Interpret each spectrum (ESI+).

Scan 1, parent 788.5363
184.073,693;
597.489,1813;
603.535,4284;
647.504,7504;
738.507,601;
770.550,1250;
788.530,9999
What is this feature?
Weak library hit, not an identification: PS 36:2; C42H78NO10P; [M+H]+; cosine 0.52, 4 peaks. RT 5.8 min.

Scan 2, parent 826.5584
184.073,1655 <C5H15NO4P+>;
599.503,663 <C39H67O4+>;
621.485,814 <C34H70O7P+>;
627.533,1345 <C41H71O4+ loss of C4H10NO6P>;
745.479,702 <C43H70O8P+ loss of C2H11NO2>;
746.558,446;
768.554,9999 <C43H79NO8P+ loss of C2H2O2>;
804.550,4523
What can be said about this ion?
Ion C45H81NO10P+, likely [M+H]+ of C45H80NO10P; structure open. Class: Glycerophospholipids. RT 6.0 min.

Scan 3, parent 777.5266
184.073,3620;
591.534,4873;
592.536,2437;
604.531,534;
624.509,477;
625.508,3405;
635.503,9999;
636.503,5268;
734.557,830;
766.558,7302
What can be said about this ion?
Tentative composition C44H75NO8P+. The selected precursor is its M+1 isotope peak. RT 6.1 min.

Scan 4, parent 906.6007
184.074,9999 <C5H15NO4P+>;
496.342,415;
629.551,1236 <C41H73O4+>;
806.565,5454
What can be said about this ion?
Tentative composition C47H89NO13P+. Another ion of the same compound would help confirm this. RT 6.1 min.

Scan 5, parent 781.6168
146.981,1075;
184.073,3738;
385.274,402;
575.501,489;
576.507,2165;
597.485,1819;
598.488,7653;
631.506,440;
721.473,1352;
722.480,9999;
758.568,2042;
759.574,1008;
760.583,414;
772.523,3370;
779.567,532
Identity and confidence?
Composition C45H86N2O6P+; not identified further. RT 6.2 min.

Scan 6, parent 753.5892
266.285,1908 <C18H36N+>;
279.268,926 <C19H35O+>;
364.262,3581;
385.274,9999;
607.511,559;
694.513,508 <C38H74NNaO6P+ loss of C3H9N>;
753.584,2812 <C41H83N2NaO6P+ (precursor)>
Identity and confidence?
Tentatively the lipid SM 36:1;O2 (C41H83N2O6P, [M+Na]+). RT 6.5 min.

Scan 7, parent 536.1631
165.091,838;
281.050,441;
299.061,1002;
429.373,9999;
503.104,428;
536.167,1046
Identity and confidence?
Likely siloxane background ion. This scan alone may not settle the call. RT 6.9 min.

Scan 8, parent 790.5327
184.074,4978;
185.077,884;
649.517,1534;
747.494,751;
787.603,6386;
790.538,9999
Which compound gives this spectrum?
Composition C45H77NO8P+; not identified further. RT 7.0 min.

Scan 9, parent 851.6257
184.073,917 <C5H15NO4P+>;
627.536,5395;
649.519,724;
747.496,464;
768.550,3264 <C43H79NO8P+ loss of C5H9N>;
787.604,837;
790.536,3174;
790.600,1289 <C46H83N2O6P+•>;
826.617,9999 <C46H87N2O8P+•>;
851.623,1337 <C48H88N2O8P+ (precursor)>
What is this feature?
Likely the lipid PC 40:6 (C48H84NO8P, [M+NH4]+). RT 7.0 min.

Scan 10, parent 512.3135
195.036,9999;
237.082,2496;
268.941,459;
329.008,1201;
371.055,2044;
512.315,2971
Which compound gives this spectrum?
Candidate ion formulas, none certain: C27H47NO6P+ (59% of fragment height). RT 7.1 min.

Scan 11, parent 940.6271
184.074,2500 <C5H15NO4P+>;
746.604,9774;
824.612,9013 <C47H87NO8P+ loss of C4H4O4>;
848.614,9999 <C49H87NO8P+ loss of C2H4O4>;
940.633,2771 <C51H91NO12P+ (precursor)>
What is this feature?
Tentative composition C51H91NO12P+. RT 7.1 min.

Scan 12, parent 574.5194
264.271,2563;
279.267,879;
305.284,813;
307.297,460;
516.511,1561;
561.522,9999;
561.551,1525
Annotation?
Composition C35H69NNaO3+; not identified further. This scan alone may not settle the call. RT 7.2 min.

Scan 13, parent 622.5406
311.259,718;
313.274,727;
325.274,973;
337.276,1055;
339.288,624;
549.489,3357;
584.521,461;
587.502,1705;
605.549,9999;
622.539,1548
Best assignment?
Composition C38H72NO5+; not identified further. Some main peaks are unassigned, so the spectrum may be mixed. RT 7.4 min.

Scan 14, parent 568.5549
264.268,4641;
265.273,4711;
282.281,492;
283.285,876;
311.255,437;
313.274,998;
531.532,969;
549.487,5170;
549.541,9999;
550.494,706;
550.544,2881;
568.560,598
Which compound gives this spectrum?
Tentative composition C36H72NO3+. The selected precursor is its M+2 isotope peak. RT 7.4 min.

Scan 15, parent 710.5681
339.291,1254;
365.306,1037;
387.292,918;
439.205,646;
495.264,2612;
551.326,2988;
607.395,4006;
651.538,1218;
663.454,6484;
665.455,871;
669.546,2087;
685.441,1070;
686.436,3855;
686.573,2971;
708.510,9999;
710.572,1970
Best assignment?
Tentative composition C45H76NO5+. Some main peaks are unassigned, so the spectrum may be mixed. RT 7.6 min.

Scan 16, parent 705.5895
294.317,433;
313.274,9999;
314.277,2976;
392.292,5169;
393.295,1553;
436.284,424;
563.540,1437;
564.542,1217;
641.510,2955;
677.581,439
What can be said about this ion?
Candidate ion formulas, none certain: C39H82N2O6P+ (66% of fragment height). RT 7.7 min.

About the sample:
Organism: Rattus norvegicus
Preparation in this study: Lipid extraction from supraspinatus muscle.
Sample: material: supraspinatus muscle; time: 30 days after surgery; setting: left shoulder; health: rotator cuff tear
Dataset: Metabolomics Workbench ST000666 - GNPS - Rat Rotator Cuff Lipidomics
